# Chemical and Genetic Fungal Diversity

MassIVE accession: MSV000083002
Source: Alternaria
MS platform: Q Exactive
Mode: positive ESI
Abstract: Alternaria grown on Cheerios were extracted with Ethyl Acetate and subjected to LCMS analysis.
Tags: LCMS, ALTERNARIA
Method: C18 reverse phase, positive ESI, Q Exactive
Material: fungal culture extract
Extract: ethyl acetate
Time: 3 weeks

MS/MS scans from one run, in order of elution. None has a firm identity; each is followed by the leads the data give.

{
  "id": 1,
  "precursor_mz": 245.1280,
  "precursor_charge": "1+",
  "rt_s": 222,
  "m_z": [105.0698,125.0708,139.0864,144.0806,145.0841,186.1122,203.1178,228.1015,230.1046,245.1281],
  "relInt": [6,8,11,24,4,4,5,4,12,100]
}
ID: The ion is C14H17N2O2+. This scan alone may not settle the call.
Peak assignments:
105.0698 C8H9+
125.0708 C6H9N2O+
139.0864 C7H11N2O+
144.0806 C10H10N+
203.1178 C12H15N2O+
228.1015 C14H14NO2+
230.1046 C13H14N2O2+•
245.1281 C14H17N2O2+ precursor

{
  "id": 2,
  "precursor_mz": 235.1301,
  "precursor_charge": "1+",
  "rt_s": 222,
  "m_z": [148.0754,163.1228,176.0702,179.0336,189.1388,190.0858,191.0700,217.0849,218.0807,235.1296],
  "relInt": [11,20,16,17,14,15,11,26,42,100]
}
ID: The ion is C12H20NaO3+. This ion alone may not settle the call.

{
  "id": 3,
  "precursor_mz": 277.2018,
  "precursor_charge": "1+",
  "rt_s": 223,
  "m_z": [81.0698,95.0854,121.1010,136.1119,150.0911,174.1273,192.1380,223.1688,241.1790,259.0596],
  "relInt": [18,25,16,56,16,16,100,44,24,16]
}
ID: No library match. Formula: undetermined. By mass alone: 174.1273 C12H16N+, 150.0911 C9H12NO+, 136.1119 C9H14N+.

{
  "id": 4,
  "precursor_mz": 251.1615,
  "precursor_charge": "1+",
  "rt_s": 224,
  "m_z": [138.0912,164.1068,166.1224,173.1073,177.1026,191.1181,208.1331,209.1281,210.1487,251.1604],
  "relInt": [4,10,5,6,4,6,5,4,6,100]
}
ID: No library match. Formula: undetermined.

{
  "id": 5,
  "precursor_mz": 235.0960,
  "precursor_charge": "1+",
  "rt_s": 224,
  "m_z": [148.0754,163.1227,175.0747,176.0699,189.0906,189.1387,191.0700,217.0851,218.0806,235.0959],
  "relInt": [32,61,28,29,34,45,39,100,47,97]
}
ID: The ion is C13H15O4+.

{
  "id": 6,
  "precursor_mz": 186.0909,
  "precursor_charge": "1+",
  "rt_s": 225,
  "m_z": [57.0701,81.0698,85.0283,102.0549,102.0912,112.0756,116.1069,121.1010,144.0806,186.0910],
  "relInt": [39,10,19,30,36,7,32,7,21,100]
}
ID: The ion is C12H12NO+.

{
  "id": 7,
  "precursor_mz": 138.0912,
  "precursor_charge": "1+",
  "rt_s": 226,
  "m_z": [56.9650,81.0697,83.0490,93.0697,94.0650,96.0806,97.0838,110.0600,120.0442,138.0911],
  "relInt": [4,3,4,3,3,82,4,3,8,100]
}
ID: Likely formula C8H11NO ([M+H]+, ion C8H12NO+).
Peak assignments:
83.0490 C5H7O+
93.0697 C7H9+
96.0806 C6H10N+
138.0911 C8H12NO+ precursor
Ranked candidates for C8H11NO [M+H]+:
0.09 2-Acetyl-1-ethylpyrrole, CCn1cccc1C(C)=O
0.09 1-(2,4-dimethyl-1H-pyrrol-3-yl)ethanone, CC(=O)c1c(C)c[nH]c1C
0.82 other

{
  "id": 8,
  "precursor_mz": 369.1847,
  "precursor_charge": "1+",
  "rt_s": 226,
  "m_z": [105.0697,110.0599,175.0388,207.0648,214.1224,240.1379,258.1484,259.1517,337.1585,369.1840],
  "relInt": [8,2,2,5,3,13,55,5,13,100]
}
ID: The ion is C13H26N6NaO5+. This ion alone may not settle the call.

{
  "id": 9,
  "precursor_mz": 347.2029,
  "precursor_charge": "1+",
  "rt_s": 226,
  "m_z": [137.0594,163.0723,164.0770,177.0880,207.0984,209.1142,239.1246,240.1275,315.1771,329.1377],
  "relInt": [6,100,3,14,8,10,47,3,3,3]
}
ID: Tentatively COCNc1nc(N(COC)COC)nc(N(COC)COC)n1 (C13H26N6O5, [M+H]+).
Peak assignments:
137.0594 C8H9O2+
163.0723 C6H7N6+
177.0880 C7H9N6+
Ranked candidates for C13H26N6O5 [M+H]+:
0.69 COCNc1nc(N(COC)COC)nc(N(COC)COC)n1
0.31 other

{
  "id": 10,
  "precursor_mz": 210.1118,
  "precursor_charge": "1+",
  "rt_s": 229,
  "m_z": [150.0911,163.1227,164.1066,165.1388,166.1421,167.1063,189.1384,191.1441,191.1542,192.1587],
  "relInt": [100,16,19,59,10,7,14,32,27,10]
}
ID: Likely formula C11H15NO3 ([M+H]+, ion C11H16NO3+).

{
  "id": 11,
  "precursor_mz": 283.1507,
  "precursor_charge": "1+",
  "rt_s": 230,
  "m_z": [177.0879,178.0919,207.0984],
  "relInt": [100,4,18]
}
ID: Ion formula probably C11H19N6O3+. Possibly formed in the source.
Peak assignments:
177.0879 C7H9N6+
207.0984 C8H11N6O+

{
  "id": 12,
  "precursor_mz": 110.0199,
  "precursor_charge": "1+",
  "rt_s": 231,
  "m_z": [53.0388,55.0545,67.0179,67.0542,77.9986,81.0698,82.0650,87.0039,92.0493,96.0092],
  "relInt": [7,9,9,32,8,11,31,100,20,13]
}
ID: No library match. Formula: undetermined.

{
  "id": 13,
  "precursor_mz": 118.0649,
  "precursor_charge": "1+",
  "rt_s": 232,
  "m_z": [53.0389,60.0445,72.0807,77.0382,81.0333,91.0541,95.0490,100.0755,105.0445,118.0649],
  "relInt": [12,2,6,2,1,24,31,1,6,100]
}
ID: The ion is C8H8N+.

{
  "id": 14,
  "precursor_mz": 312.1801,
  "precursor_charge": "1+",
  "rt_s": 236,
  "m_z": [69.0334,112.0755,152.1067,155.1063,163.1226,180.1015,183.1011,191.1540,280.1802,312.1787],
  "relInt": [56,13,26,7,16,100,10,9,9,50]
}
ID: Ion formula probably C16H26NO5+.
Peak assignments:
69.0334 C4H5O+
112.0755 C6H10NO+
152.1067 C9H14NO+
155.1063 C9H15O2+
180.1015 C10H14NO2+
183.1011 C10H15O3+
312.1787 C16H26NO5+ precursor

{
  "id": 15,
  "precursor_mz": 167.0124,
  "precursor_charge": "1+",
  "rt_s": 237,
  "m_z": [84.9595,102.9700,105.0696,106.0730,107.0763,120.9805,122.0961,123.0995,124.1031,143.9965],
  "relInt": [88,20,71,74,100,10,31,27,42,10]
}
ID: Reads as inorganic or metal-containing ion. This scan alone may not settle the call.
